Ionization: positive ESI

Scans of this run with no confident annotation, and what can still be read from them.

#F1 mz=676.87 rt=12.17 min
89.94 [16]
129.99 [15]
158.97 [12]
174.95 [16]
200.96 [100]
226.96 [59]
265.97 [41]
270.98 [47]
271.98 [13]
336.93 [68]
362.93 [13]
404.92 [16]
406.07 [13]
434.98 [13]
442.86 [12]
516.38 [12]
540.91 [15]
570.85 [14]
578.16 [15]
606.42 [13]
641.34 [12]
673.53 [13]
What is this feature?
Reads as inorganic or metal-containing ion. Confidence 0.65.

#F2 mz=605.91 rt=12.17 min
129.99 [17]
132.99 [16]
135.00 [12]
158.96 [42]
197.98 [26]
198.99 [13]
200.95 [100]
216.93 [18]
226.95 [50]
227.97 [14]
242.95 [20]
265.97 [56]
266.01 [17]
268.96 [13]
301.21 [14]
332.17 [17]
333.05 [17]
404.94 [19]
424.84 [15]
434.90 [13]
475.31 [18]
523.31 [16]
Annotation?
Reads as inorganic or metal-containing ion. Confidence 0.65.

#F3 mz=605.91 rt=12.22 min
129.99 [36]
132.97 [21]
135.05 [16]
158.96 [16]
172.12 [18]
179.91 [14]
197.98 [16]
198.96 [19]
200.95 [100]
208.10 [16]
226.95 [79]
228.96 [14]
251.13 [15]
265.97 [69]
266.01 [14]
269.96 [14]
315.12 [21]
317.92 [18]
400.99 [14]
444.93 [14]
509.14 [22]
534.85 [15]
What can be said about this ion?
Reads as inorganic or metal-containing ion. Confidence 0.65.

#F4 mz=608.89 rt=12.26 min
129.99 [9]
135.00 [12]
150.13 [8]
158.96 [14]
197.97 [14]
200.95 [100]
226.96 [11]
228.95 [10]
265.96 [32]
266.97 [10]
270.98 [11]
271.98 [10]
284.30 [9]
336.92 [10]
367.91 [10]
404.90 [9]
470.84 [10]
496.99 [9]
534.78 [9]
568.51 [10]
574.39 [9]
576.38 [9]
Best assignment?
Reads as inorganic or metal-containing ion. Confidence 0.65.

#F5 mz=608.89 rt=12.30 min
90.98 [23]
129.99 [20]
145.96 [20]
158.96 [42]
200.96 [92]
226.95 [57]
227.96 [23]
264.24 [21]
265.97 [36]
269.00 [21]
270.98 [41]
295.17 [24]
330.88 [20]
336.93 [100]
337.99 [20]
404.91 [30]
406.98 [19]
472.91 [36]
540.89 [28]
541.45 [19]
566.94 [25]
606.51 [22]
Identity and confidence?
Reads as inorganic or metal-containing ion. Confidence 0.65.

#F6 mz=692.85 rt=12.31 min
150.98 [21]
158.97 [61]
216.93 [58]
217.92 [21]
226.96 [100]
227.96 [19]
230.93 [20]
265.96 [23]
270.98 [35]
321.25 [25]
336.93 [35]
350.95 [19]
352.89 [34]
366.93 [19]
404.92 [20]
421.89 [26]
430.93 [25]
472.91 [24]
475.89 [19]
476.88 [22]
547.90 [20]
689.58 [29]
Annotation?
Reads as inorganic or metal-containing ion. Confidence 0.65.

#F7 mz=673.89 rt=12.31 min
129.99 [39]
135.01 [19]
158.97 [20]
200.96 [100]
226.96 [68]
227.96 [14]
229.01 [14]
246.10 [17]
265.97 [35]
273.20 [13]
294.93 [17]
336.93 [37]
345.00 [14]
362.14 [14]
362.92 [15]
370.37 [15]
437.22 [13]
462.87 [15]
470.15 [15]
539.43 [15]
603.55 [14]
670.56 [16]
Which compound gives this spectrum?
Reads as inorganic or metal-containing ion. Confidence 0.65.

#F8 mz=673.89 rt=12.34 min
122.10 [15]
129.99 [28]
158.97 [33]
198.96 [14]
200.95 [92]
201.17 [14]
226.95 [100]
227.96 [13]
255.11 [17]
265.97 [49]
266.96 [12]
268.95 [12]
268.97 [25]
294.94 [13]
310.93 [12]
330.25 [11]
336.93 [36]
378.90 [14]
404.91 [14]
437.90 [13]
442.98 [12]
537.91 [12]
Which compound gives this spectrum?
Reads as inorganic or metal-containing ion. Confidence 0.65.

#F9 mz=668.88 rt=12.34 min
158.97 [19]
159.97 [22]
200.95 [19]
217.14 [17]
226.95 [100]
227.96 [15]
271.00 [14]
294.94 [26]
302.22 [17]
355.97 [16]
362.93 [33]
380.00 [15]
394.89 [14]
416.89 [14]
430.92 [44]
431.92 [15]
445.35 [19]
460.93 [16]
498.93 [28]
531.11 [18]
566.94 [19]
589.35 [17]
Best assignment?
Reads as inorganic or metal-containing ion. Confidence 0.65.

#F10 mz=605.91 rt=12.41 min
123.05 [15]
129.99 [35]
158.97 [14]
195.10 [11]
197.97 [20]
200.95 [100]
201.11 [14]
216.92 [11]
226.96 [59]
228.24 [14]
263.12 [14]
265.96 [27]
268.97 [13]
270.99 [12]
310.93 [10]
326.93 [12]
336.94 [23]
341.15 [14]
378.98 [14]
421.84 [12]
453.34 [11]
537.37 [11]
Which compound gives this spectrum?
Reads as inorganic or metal-containing ion. Confidence 0.65.

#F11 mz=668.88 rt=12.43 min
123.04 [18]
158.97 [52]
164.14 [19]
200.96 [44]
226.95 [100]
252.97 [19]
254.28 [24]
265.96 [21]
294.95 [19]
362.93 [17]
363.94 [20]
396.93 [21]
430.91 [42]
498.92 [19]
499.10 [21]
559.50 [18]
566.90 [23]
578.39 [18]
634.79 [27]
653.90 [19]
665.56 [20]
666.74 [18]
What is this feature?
Reads as inorganic or metal-containing ion. Confidence 0.65.

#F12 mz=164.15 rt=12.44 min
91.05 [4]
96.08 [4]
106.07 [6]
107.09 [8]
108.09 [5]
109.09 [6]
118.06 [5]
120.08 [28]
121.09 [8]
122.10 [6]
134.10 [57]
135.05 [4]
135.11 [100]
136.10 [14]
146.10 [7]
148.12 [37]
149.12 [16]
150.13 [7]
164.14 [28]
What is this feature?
C11H18N+; most likely C11H17N as [M+H]+. No structure assigned.

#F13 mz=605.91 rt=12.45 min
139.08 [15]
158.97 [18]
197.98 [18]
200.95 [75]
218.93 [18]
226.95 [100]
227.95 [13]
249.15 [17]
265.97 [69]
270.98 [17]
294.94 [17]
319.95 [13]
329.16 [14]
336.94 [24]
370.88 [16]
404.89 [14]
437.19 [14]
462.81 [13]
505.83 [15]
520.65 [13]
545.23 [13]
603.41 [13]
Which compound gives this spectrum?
Reads as inorganic or metal-containing ion. Confidence 0.65.

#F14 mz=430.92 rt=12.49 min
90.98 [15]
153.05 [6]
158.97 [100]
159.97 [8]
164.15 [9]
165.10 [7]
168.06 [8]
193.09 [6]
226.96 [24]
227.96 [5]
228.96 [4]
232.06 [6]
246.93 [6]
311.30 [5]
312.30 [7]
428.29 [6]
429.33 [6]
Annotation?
Reads as inorganic or metal-containing ion. Confidence 0.80.

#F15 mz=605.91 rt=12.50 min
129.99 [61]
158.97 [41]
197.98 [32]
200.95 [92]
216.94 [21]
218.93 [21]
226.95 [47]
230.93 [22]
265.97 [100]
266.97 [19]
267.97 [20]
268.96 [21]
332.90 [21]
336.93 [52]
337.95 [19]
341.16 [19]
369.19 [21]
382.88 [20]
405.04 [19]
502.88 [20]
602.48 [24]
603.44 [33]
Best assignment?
Reads as inorganic or metal-containing ion. Confidence 0.65.

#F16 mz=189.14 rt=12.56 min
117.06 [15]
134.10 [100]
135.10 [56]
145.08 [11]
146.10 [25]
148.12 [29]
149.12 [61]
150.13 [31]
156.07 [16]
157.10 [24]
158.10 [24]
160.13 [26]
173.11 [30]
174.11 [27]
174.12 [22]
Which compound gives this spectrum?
The ion is C12H17N2+. A better scan would help confirm this.

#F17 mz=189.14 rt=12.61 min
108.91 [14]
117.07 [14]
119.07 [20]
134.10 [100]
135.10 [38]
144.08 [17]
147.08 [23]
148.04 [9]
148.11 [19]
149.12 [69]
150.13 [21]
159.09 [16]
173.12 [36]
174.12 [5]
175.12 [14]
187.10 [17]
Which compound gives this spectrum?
The ion is C12H17N2+.

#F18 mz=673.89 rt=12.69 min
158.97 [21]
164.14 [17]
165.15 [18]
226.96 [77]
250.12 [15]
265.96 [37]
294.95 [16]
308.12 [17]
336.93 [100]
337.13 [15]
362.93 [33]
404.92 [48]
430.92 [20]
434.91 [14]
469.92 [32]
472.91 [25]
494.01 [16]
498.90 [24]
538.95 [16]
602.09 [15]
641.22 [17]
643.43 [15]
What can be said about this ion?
Reads as inorganic or metal-containing ion. Confidence 0.65.

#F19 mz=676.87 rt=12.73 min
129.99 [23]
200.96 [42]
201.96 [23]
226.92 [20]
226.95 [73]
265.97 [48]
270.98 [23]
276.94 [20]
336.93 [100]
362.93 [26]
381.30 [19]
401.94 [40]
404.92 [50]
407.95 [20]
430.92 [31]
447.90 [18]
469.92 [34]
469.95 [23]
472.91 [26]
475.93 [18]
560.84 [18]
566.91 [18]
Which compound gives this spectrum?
Reads as inorganic or metal-containing ion. Confidence 0.65.

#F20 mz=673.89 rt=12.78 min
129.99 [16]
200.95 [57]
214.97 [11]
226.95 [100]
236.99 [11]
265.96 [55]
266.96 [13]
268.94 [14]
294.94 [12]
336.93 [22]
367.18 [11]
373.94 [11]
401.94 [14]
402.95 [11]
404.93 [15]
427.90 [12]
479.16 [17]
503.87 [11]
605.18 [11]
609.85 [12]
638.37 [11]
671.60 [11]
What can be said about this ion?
Reads as inorganic or metal-containing ion. Confidence 0.65.

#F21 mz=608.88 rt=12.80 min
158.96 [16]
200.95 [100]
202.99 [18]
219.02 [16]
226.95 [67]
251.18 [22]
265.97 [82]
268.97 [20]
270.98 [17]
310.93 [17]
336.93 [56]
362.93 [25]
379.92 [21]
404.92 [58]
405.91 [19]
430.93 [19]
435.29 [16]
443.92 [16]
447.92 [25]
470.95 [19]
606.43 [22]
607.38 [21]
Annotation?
Reads as inorganic or metal-containing ion. Confidence 0.65.

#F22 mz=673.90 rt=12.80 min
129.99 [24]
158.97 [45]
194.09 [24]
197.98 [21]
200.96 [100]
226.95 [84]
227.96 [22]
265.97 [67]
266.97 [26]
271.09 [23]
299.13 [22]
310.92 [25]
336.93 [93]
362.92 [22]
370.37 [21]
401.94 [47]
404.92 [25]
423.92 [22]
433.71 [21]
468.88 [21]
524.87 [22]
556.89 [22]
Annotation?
Reads as inorganic or metal-containing ion. Confidence 0.65.
